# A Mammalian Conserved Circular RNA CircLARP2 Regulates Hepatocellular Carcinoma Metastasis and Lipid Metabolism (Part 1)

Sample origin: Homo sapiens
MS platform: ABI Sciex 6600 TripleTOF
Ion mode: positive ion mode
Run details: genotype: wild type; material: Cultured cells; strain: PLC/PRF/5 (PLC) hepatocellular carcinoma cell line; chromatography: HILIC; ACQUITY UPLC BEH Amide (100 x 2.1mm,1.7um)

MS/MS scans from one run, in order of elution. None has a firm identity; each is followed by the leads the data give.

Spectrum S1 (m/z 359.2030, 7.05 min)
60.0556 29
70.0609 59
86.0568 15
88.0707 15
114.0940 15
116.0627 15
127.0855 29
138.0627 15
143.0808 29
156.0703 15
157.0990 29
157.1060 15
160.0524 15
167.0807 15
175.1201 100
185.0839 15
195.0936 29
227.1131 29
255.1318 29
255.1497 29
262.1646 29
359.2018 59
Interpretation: Best ion formula, uncertain: C14H27N6O5+.
Peak formulas, by exact mass: 127.0855 = C6H11N2O+; 143.0808 = C6H11N2O2+; 167.0807 = C8H11N2O2+; 227.1131 = C9H15N4O3+; 359.2018 = C14H27N6O5+ precursor

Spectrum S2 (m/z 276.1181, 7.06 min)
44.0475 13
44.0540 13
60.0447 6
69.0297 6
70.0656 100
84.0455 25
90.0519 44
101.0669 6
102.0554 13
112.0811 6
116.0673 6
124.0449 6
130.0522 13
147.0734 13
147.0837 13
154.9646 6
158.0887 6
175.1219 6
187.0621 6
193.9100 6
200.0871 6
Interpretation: Likely formula C10H17N3O6 ([M+H]+, ion C10H18N3O6+). Likely class: Carboxylic acids and derivatives. This scan alone may not settle the call.
Ranked candidates for C10H17N3O6 [M+H]+: Gln-Glu, NC(=O)CCC(N)C(=O)NC(CCC(=O)O)C(=O)O: 14%; not listed: 86%
Peak formulas, by exact mass: 60.0447 = C2H6NO+; 70.0656 = C4H8N+; 84.0455 = C4H6NO+; 102.0554 = C4H8NO2+; 200.0871 = C4H14N3O6+ (loss of C6H4)

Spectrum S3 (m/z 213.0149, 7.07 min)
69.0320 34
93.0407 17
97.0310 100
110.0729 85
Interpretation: Composition C5H10O7P+; not identified further. This scan alone may not settle the call. Much of the strong signal is not assigned to this ion. The spectrum may be mixed.

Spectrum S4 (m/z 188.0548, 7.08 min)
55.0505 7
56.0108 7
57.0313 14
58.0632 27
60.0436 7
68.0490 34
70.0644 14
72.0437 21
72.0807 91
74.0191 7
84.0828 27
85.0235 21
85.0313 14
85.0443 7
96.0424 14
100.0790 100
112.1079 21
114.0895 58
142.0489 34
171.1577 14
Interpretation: Composition C7H10NO5+; not identified further. Much of the strong signal is not assigned to this ion.

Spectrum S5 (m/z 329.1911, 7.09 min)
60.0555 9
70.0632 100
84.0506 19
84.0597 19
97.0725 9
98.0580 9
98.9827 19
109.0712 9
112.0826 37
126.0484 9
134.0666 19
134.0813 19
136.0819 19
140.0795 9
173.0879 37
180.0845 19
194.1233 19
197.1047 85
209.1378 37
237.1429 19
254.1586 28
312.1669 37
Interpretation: Neutral losses: NH3 to 312.1669. Small ions: 134.0813 C5H12NO3+. Formula: undetermined. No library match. The spectrum may be mixed.

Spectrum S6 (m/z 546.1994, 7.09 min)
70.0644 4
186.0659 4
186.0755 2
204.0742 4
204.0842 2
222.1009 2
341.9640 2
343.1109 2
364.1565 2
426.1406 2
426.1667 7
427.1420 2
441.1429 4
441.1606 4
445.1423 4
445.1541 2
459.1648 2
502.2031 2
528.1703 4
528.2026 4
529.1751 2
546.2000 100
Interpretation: Composition C20H36NO16+; not identified further. This scan alone may not settle the call.
Peak formulas, by exact mass: 70.0644 = C4H8N+; 186.0755 = C8H12NO4+; 364.1565 = C15H26NO9+; 426.1406 = C19H24NO10+; 427.1420 = C16H27O13+; 441.1429 = C13H29O16+; 441.1606 = C17H29O13+; 445.1541 = C16H29O14+; 546.2000 = C20H36NO16+ precursor

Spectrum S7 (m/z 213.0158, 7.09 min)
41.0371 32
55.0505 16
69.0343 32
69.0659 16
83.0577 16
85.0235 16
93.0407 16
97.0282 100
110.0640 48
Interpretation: Best ion formula, uncertain: C5H10O7P+.
Ranked candidates for C5H11O8P [M+H-H2O]+: Ribose-5-phosphate, O=CC(O)C(O)C(O)COP(=O)(O)O: 26%; Ribose 5-phosphate, O=P(O)(O)OCC1OC(O)C(O)C1O: 7%; not listed: 67%
Peak formulas, by exact mass: 41.0371 = C3H5+; 69.0343 = C4H5O+; 97.0282 = C5H5O2+

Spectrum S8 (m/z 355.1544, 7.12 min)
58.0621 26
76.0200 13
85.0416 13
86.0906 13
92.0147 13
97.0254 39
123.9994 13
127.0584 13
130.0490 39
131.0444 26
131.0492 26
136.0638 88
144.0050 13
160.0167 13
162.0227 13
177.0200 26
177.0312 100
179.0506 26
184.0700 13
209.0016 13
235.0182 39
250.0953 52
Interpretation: Likely formula C14H23N6O3S ([M]+, ion C14H23N6O3S+). The spectrum may be mixed.
Ranked candidates for C14H23N6O3S [M]+: S-Adenosylmethioninamine, C[S+](CCCN)CC1OC(n2cnc3c(N)ncnc32)C(O)C1O: 46%; not listed: 54%
Peak formulas, by exact mass: 127.0584 = C7H11S+; 130.0490 = C5H8NO3+; 131.0444 = C4H7N2O3+; 131.0492 = C9H7O+; 162.0227 = C5H8NO3S+; 209.0016 = C8H5N2O3S+
